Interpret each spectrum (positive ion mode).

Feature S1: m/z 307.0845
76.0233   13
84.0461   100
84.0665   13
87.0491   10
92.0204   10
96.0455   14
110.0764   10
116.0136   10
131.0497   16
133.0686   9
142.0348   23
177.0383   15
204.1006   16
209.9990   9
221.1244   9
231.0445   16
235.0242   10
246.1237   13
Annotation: Fragments with one fitting formula: 84.0461 C4H6NO+. No confident formula. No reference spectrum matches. Retention time: 35 s.

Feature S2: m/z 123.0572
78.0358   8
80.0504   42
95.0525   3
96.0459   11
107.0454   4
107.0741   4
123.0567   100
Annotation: Neutral losses: HCN to 96.0459, HNCO to 80.0504, CH3NO to 78.0358. Fragments with one fitting formula: 80.0504 C5H6N+. No confident formula. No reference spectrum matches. Retention time: 55 s.

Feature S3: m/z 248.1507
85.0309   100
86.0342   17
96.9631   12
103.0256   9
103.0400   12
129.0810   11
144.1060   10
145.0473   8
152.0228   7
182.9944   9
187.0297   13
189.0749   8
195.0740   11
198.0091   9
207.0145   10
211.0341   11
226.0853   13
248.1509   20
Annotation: Ion formula probably C11H22NO5+. Much of the strong signal is not assigned to this ion. Retention time: 31 s.

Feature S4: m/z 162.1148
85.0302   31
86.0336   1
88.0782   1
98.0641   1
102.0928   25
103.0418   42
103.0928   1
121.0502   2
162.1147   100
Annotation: Neutral losses: C3H9N to 103.0418, C2H4O2 to 102.0928. No confident formula. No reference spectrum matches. Retention time: 16 s.

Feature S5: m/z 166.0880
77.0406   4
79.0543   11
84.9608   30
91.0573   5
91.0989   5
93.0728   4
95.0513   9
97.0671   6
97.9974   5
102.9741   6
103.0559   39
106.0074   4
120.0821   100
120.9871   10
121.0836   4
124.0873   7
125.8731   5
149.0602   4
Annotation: Likely Phenylalanine, NC(Cc1ccccc1)C(=O)O (C9H11NO2, [M+H]+). Likely class: Carboxylic acids and derivatives. This scan alone may not settle the call. Estimated probability 0.84. Retention time: 36 s.
Assigned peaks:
  120.0821 = C8H10N+ phenylalanine immonium
  103.0559 = C8H7+ (loss of CH5NO2)
  79.0543 = C6H7+ (loss of C3H5NO2)
Chance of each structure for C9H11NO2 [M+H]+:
  Phenylalanine, NC(Cc1ccccc1)C(=O)O 0.84
  not listed 0.16

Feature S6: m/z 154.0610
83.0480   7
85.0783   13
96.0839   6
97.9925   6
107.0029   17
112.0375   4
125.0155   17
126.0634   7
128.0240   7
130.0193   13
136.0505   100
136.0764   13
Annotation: Likely formula C6H7N3O2 ([M+H]+, ion C6H8N3O2+). Estimated probability 0.79. Retention time: 18 s.
Assigned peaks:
  136.0505 = C6H6N3O+ (loss of H2O)

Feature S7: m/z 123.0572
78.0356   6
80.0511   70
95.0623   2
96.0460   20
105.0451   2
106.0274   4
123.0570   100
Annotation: Neutral losses: HCN to 96.0460, HNCO to 80.0511. Fragments with one fitting formula: 96.0460 C5H6NO+, 80.0511 C5H6N+. No confident formula. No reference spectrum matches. Retention time: 21 s.

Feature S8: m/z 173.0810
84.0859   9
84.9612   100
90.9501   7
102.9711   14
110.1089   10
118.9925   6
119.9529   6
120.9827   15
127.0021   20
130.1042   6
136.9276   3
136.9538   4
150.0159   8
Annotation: Reads as inorganic or metal-containing ion. Estimated probability 0.80. Retention time: 46 s.

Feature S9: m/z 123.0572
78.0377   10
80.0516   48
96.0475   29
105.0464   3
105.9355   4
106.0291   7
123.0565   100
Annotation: Neutral losses: HCN to 96.0475, HNCO to 80.0516. No confident formula. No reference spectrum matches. Retention time: 14 s.

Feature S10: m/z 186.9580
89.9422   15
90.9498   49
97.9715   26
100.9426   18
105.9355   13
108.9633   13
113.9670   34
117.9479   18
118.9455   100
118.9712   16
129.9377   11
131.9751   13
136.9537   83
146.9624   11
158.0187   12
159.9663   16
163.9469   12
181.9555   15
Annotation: Reads as inorganic or metal-containing ion. Estimated probability 0.80. Retention time: 13 s.

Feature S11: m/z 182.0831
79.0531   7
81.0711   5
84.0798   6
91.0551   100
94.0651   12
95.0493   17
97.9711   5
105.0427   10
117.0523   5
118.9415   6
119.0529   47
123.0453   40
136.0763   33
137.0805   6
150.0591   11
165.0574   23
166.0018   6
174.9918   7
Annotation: Likely Tyrosine, NC(Cc1ccc(O)cc1)C(=O)O (C9H11NO3, [M+H]+). Likely class: Carboxylic acids and derivatives. Estimated probability 0.85. Retention time: 26 s.
Assigned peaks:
  136.0763 = C8H10NO+ tyrosine immonium
  123.0453 = C7H7O2+ (loss of C2H5NO)
  95.0493 = C6H7O+ (loss of C3H5NO2)
  94.0651 = C6H8N+ (loss of C3H4O3)
  91.0551 = C7H7+ benzyl/tropylium
  84.0798 = C5H10N+ (loss of C4H2O3)
  81.0711 = C6H9+
  79.0531 = C6H7+
Chance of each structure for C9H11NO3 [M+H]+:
  Tyrosine, NC(Cc1ccc(O)cc1)C(=O)O 0.85
  not listed 0.15

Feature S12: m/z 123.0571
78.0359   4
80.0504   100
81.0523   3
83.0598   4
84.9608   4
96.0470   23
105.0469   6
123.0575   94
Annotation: Neutral losses: HCN to 96.0470, HNCO to 80.0504. Fragments with one fitting formula: 80.0504 C5H6N+. No confident formula. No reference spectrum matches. Retention time: 56 s.

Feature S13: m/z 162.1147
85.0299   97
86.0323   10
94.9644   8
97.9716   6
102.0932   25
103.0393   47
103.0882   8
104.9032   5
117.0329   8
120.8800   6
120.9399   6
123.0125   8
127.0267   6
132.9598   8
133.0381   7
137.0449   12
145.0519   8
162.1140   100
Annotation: Neutral losses: C2H4O2 to 102.0932. Fragments with one fitting formula: 103.0882 C4H11N2O+, 102.0932 C5H12NO+. No confident formula. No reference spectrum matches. Retention time: 30 s.

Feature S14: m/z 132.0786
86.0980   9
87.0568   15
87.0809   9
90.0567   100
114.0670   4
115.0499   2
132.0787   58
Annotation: Neutral losses: CH3NO to 87.0568. Fragments with one fitting formula: 90.0567 C3H8NO2+, 87.0568 C3H7N2O+. No confident formula. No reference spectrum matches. Retention time: 20 s.

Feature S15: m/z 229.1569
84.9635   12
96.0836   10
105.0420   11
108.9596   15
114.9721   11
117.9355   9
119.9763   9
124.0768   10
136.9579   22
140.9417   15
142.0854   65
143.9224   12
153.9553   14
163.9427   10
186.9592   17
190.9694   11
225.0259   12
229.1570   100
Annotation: Composition C11H21N2O3+; not identified further. This scan alone may not settle the call. Retention time: 52 s.

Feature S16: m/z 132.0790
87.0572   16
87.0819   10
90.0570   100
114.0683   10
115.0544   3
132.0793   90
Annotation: Neutral losses: H2O to 114.0683, CH3NO to 87.0572. Fragments with one fitting formula: 90.0570 C3H8NO2+, 87.0572 C3H7N2O+. No confident formula. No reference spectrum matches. Retention time: 16 s.

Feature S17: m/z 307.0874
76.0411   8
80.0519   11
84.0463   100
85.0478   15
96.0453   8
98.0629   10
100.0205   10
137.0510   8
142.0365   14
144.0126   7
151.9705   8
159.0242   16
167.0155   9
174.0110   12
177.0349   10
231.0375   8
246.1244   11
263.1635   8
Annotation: Fragments with one fitting formula: 84.0463 C4H6NO+, 76.0411 C2H6NO2+. No confident formula. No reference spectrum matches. Retention time: 32 s.

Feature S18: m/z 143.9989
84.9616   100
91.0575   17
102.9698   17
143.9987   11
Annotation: Reads as inorganic or metal-containing ion. Estimated probability 0.80. Retention time: 43 s.

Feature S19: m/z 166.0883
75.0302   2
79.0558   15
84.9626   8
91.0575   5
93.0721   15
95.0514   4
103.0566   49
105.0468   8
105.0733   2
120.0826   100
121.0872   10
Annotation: Likely Phenylalanine, NC(Cc1ccccc1)C(=O)O (C9H11NO2, [M+H]+). This scan alone may not settle the call. Estimated probability 0.75. Retention time: 37 s.
Assigned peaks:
  120.0826 = C8H10N+ phenylalanine immonium
  79.0558 = C6H7+ (loss of C3H5NO2)
Chance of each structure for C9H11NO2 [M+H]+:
  Phenylalanine, NC(Cc1ccccc1)C(=O)O 0.75
  not listed 0.25

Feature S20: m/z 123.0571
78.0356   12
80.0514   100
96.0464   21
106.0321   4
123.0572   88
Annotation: Neutral losses: HCN to 96.0464, HNCO to 80.0514, CH3NO to 78.0356. Fragments with one fitting formula: 80.0514 C5H6N+. No confident formula. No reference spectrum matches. Retention time: 25 s.

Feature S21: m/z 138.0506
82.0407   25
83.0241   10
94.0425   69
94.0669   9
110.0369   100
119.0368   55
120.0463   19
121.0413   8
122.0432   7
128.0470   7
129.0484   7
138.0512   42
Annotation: No confident formula. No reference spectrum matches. Retention time: 30 s.

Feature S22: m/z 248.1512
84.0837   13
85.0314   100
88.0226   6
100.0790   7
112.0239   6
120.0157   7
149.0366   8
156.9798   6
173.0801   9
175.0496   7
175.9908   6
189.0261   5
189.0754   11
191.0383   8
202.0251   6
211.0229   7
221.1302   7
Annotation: Ion formula probably C11H22NO5+. Much of the strong signal is not assigned to this ion. Retention time: 29 s.

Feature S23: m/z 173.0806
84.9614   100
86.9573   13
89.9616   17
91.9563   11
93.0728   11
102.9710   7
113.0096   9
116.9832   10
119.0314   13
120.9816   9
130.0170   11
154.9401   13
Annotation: Ion formula probably C8H13O4+. This scan alone may not settle the call. Much of the strong signal is not assigned to this ion. Retention time: 48 s.

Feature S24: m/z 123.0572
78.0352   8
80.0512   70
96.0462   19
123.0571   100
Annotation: Neutral losses: HCN to 96.0462, HNCO to 80.0512, CH3NO to 78.0352. Fragments with one fitting formula: 96.0462 C5H6NO+, 80.0512 C5H6N+. No confident formula. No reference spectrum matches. Retention time: 22 s.

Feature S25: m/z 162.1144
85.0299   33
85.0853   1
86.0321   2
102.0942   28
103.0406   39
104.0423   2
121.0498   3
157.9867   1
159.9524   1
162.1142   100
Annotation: Ion formula probably C7H16NO3+. This scan alone may not settle the call. Estimated probability 0.84. Retention time: 21 s.
Assigned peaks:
  162.1142 = precursor
  103.0406 = C4H7O3+ (loss of C3H9N)
  85.0299 = C4H5O2+ (loss of C3H11NO)

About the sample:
Mass spectrometer: maXis
Preparation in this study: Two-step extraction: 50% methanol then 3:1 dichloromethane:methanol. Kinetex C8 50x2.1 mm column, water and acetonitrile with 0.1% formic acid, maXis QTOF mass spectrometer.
Run type: pooled QC
Dataset: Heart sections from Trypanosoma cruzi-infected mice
